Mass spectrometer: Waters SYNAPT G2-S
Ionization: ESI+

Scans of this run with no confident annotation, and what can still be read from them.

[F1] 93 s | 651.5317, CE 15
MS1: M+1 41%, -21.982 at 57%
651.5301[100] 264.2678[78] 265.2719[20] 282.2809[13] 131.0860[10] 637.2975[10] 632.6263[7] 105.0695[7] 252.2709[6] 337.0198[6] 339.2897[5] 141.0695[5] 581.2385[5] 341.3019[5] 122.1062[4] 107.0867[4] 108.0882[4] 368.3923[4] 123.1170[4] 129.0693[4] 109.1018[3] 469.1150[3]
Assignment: By mass alone: 141.0695 C11H9+, 131.0860 C10H11+, 105.0695 C8H9+.

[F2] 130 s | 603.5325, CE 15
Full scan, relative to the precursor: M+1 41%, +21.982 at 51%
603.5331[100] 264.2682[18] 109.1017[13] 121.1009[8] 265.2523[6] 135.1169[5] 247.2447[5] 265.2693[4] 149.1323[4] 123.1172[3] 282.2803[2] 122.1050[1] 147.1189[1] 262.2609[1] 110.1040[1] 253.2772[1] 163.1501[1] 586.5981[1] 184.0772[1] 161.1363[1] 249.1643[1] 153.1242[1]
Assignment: Best ion formula, uncertain: C39H71O4+. A better scan would help confirm this.
Annotated peaks: 109.1017: C8H13+ | 121.1009: C9H13+ | 123.1172: C9H15+ | 135.1169: C10H15+ | 149.1323: C11H17+ | 249.1643: C19H21+ | 265.2523: C18H33O+ | 603.5331: precursor

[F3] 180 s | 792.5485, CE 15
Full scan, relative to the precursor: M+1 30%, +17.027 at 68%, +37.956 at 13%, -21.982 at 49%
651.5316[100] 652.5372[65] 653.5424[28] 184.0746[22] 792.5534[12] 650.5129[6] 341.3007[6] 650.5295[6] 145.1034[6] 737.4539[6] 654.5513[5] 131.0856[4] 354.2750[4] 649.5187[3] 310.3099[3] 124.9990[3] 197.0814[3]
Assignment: Composition C45H79NO8P+; not identified further.
Annotated peaks: 650.5295: C39H73NO4P+ loss of C6H6O4 | 792.5534: precursor

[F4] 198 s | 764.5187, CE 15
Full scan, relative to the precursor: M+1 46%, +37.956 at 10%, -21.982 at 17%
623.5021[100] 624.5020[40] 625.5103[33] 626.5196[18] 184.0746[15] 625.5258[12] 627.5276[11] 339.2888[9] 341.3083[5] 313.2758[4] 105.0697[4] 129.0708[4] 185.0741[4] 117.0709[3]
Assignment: Composition C43H75NO8P+; not identified further. Likely class: Glycerophospholipids.
Annotated peaks: 184.0746: C5H15NO4P+ | 313.2758: C19H37O3+ | 339.2888: C21H39O3+ | 624.5020: C40H66NO4+ loss of C3H9O4P

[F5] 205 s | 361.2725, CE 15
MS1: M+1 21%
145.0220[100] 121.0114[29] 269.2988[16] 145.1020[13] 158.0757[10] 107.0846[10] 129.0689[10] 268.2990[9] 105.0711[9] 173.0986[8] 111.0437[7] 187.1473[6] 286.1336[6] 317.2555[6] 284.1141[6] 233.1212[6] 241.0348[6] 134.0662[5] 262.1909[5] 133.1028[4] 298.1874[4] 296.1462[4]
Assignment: Best ion formula, uncertain: C23H37O3+. Some main peaks are unassigned, so the spectrum may be mixed.

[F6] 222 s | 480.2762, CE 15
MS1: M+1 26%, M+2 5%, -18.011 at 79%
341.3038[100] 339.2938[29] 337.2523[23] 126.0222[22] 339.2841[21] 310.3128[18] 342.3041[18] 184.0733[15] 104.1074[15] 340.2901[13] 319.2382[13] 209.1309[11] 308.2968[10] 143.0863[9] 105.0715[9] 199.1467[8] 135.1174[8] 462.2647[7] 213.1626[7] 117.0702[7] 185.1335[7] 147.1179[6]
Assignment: Best ion formula, uncertain: C26H42NO5S+.

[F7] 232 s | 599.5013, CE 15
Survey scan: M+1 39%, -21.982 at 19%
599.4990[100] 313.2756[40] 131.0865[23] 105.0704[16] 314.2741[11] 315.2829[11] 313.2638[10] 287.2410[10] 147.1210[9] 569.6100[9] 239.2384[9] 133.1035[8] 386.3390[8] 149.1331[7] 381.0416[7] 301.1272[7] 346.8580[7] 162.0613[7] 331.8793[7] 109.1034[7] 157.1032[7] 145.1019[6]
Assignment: By mass alone: 149.1331 C11H17+, 145.1019 C11H13+, 131.0865 C10H11+, 105.0704 C8H9+.

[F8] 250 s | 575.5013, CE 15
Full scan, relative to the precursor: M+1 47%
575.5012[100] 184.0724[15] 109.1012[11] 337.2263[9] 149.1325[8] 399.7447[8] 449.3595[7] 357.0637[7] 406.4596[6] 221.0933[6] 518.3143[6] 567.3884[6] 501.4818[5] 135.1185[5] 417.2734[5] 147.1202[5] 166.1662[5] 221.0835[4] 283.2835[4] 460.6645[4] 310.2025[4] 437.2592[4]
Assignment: By mass alone: 149.1325 C11H17+, 109.1012 C8H13+.

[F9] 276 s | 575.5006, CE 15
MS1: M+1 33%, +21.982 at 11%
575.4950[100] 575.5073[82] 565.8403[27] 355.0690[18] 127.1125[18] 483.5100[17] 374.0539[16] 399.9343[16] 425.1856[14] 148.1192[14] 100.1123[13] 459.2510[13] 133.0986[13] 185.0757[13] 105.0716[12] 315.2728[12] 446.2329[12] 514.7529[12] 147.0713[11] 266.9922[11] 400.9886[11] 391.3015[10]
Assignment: By mass alone: 127.1125 C8H15O+, 100.1123 C6H14N+.

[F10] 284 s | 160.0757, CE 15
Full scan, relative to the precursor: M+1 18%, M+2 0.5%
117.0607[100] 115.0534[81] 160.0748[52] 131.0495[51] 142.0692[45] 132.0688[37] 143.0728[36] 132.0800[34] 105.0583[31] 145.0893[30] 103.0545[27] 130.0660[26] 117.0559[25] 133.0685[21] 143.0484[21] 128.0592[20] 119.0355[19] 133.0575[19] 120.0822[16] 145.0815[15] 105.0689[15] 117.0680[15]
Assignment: Best ion formula, uncertain: C10H10NO+.

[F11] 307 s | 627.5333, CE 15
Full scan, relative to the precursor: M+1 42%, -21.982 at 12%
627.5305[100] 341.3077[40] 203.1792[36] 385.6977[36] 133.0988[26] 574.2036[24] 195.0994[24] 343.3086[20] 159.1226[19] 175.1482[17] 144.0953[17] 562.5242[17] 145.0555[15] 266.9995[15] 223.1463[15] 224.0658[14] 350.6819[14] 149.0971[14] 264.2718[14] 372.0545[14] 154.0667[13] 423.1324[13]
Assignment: By mass alone: 149.0971 C10H13O+.

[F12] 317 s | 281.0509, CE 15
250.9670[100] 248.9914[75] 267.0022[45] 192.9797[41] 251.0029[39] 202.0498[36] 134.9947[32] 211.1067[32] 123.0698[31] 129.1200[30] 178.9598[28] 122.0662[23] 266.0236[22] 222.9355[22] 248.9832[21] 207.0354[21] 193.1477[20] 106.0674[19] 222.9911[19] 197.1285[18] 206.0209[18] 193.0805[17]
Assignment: Mass differences fit C2H5NO2 to 206.0209, C6H10O4 to 134.9947.

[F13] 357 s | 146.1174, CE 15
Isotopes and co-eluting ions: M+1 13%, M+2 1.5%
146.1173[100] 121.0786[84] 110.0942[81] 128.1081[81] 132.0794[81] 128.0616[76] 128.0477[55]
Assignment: Best ion formula, uncertain: C7H16NO2+. Some main peaks are unassigned, so the spectrum may be mixed.

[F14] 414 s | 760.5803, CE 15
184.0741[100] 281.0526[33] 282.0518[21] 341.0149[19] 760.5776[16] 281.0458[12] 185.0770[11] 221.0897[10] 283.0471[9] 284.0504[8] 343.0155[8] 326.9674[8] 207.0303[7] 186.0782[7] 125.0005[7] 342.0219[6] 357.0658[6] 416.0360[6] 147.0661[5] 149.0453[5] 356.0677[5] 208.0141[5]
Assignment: Lipid PC 34:1 (C42H82NO8P, [M+H]+); chains and positions are not fixed. The spectrum may be mixed.

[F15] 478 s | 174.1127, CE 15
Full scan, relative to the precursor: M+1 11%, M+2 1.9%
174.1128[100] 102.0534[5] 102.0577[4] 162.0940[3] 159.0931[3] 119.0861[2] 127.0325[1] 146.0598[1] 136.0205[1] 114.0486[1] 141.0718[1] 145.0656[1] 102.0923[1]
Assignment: By mass alone: 102.0923 C5H12NO+.

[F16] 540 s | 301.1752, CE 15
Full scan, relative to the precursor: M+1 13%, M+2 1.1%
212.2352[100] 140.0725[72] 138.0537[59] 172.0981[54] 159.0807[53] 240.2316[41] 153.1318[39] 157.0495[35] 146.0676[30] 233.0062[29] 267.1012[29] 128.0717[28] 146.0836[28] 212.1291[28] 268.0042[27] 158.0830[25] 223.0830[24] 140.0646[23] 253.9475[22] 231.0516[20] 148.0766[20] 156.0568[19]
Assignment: By mass alone: 128.0717 C6H10NO2+.

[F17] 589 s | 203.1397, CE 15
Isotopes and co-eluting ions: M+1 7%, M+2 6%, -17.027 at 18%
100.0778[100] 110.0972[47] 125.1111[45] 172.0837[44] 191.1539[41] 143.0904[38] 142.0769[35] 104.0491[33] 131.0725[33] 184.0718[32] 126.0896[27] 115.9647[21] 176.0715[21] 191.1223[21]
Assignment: By mass alone: 110.0972 C7H12N+.

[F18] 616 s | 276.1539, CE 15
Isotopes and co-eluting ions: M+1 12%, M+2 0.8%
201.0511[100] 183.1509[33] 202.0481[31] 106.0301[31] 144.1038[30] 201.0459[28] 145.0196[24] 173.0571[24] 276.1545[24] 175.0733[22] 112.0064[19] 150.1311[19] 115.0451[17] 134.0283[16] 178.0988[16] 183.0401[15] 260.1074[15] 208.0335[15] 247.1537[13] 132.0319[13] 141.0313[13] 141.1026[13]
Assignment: Unknown.

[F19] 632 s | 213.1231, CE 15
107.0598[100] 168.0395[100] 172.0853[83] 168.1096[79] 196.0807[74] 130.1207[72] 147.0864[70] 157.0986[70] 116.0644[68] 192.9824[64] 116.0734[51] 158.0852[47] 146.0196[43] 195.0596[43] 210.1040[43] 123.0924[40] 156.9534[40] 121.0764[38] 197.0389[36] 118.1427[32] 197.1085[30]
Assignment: Best ion formula, uncertain: C13H18NaO+. This ion alone may not settle the call. Some main peaks are unassigned, so the spectrum may be mixed. The spectrum may be mixed.

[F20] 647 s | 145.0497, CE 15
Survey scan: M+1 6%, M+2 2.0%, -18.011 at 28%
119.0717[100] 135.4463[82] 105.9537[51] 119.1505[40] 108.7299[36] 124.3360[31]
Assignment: Best ion formula, uncertain: C6H9O4+. Some main peaks are unassigned, so the spectrum may be mixed.

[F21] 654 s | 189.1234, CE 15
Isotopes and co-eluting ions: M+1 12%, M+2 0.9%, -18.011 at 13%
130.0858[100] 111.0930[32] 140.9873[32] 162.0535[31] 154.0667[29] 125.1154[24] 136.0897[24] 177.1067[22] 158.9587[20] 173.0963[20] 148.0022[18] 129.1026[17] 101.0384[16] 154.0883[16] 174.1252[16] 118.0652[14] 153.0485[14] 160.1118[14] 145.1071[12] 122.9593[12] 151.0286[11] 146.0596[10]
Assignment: Best ion formula, uncertain: C8H17N2O3+. Some main peaks are unassigned, so the spectrum may be mixed.

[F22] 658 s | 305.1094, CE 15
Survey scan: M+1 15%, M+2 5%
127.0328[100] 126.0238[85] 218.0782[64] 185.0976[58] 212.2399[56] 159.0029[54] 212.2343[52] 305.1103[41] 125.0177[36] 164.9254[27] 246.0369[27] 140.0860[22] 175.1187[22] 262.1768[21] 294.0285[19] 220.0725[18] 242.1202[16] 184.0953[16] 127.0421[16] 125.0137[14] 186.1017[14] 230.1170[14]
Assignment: Mass differences fit C3H9N to 246.0369.
